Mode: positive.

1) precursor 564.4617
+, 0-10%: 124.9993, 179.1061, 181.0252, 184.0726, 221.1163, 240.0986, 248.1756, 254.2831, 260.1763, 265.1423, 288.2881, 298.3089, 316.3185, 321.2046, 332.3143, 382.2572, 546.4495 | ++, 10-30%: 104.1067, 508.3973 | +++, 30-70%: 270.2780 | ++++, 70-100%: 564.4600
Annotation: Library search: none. Tentative formulas, best first: C34H62NO5+, score 0.74. If right, neutral C34H61NO5, [M+H]+. If C34H62NO5+: fragment formulas: 546.4495 C34H60NO4+, 508.3973 C30H54NO5+, 270.2780 C17H36NO+, 265.1423 C15H21O4+, 221.1163 C13H17O3+, 179.1061 C11H15O2+, 104.1067 C5H14NO+. tR 1845 s.

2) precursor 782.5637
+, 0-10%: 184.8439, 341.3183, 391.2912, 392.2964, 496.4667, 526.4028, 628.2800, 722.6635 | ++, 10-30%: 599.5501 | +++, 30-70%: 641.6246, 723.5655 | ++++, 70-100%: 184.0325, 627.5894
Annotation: Tentative composition C44H81NO8P+. tR 2855 s.

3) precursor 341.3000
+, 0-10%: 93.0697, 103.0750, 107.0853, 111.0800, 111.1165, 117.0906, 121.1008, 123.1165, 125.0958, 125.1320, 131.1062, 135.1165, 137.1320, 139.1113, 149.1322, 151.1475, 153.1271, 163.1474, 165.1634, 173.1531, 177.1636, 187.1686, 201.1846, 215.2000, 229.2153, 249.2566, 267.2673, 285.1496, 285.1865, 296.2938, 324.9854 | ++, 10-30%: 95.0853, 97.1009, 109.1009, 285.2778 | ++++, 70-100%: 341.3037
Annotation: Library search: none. No confident formula. Low-mass fragments fit 137.1320 C10H17+, 135.1165 C10H15+, 123.1165 C9H15+, 121.1008 C9H13+, 117.0906 C6H13O2+, 111.1165 C8H15+, 109.1009 C8H13+, 103.0750 C5H11O2+, 97.1009 C7H13+, 95.0853 C7H11+. tR 1519 s.

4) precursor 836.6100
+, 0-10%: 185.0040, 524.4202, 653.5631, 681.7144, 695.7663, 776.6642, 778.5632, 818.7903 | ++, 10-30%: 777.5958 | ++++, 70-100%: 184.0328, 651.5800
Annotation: Tentatively the lipid PC 38:2 (C46H88NO8P, [M+Na]+). Another ion of the same compound would help confirm this. tR 3063 s.

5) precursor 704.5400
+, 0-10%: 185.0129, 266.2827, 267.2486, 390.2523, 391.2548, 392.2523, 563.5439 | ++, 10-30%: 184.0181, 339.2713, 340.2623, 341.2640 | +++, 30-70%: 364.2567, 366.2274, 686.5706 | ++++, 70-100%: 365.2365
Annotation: Tentative composition C42H74NO7+. A better scan would help confirm this. tR 2896 s.

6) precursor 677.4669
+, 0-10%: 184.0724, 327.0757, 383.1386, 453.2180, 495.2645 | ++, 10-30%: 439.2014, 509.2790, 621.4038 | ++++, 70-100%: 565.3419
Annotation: Tentative composition C43H66O4P+. tR 3150 s.
Peak assignments: m/z 383.1386 C22H24O4P+; m/z 439.2014 C26H32O4P+; m/z 509.2790 C31H42O4P+; m/z 565.3419 C35H50O4P+; m/z 621.4038 C39H58O4P+

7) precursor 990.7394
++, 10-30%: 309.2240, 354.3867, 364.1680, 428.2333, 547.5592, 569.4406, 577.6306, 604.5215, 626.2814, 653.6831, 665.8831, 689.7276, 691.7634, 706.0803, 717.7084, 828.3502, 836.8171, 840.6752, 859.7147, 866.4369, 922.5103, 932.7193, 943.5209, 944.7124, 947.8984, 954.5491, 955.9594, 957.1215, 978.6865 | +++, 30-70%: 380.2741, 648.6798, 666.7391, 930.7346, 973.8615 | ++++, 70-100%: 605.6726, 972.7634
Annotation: Tentative composition C54H104NO14+. Another ion of the same compound would help confirm this. tR 3321 s.

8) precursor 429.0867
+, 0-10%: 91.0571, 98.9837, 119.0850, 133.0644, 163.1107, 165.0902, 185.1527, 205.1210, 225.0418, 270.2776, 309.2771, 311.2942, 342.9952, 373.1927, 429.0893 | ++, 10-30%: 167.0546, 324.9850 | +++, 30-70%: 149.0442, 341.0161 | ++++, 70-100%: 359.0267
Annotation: Reads as siloxane background ion. tR 2131 s.

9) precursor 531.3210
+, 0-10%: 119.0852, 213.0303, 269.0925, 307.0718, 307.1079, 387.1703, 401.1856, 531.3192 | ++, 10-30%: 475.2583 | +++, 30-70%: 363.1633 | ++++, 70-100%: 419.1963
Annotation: Tentative composition C31H48O5P+. tR 1534 s.
Peak assignments: m/z 213.0303 C9H10O4P+; m/z 307.0718 C15H16O5P+; m/z 307.1079 C16H20O4P+; m/z 419.1963 C23H32O5P+; m/z 475.2583 C27H40O5P+; m/z 531.3192 C31H48O5P+ precursor

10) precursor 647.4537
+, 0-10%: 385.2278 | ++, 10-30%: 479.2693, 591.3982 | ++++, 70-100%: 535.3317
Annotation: Likely Irgafos 168, CC(C)(C)c1ccc(OP(Oc2ccc(C(C)(C)C)cc2C(C)(C)C)Oc2ccc(C(C)(C)C)cc2C(C)(C)C)c(C(C)(C)C)c1 or a close isomer (C42H63O3P, [M+H]+). Likely class: Benzene and substituted derivatives. tR 2721 s.
Peak assignments: m/z 479.2693 C30H40O3P+; m/z 535.3317 C34H48O3P+
Structure candidates for C42H63O3P [M+H]+, most likely first: Irgafos 168, CC(C)(C)c1ccc(OP(Oc2ccc(C(C)(C)C)cc2C(C)(C)C)Oc2ccc(C(C)(C)C)cc2C(C)(C)C)c(C(C)(C)C)c1 0.41; none of these 0.59

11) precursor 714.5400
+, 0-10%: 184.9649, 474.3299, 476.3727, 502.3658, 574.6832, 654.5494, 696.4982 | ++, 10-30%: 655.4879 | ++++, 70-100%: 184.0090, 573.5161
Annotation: Tentative composition C40H77NO7P+. tR 2175 s.
Peak assignments: m/z 655.4879 C37H70NO6P+•

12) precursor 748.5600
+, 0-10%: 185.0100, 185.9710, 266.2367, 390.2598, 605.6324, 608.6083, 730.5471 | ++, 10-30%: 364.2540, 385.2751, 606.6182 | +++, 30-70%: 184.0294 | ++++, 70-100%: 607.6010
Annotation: Tentative composition C44H79NO6P+. Another ion of the same compound would help confirm this. tR 3090 s.

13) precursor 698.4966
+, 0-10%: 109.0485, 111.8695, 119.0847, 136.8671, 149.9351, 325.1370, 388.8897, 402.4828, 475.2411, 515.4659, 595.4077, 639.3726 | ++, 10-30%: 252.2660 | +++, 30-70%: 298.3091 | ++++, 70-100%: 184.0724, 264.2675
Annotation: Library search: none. Tentative formulas, best first: C42H68NO7+, score 0.47. Low-mass fragments fit 119.0847 C9H11+. tR 2133 s.

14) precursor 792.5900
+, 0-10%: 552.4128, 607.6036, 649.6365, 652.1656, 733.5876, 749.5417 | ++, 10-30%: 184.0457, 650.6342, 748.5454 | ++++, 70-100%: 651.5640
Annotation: Tentative composition C46H83NO7P+. tR 2754 s.

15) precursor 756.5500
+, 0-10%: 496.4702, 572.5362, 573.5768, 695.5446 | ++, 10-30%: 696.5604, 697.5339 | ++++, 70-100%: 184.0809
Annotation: Tentative composition C42H79NO8P+. tR 2239 s.

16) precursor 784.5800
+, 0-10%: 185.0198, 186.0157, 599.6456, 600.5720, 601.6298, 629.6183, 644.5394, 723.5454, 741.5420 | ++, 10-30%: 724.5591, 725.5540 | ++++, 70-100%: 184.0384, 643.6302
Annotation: Tentative composition C44H83NO8P+. tR 3052 s.
Peak assignments: m/z 184.0384 C11H6NO2+; m/z 185.0198 C4H10O6P+; m/z 629.6183 C43H81O2+; m/z 724.5591 C42H79NO6P+

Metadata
Source: Homo sapiens
Mass spectrometer: LTQ Orbitrap Velos
Study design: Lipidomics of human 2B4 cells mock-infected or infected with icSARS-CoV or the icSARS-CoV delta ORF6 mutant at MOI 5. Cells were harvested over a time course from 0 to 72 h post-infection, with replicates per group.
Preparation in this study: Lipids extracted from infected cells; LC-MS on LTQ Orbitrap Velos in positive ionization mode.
Dose: MOI 5
Strain: 2B4
Method: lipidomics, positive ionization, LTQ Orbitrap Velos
Time: 24 h post-infection
Material: cells
Treatment: mock infection
Data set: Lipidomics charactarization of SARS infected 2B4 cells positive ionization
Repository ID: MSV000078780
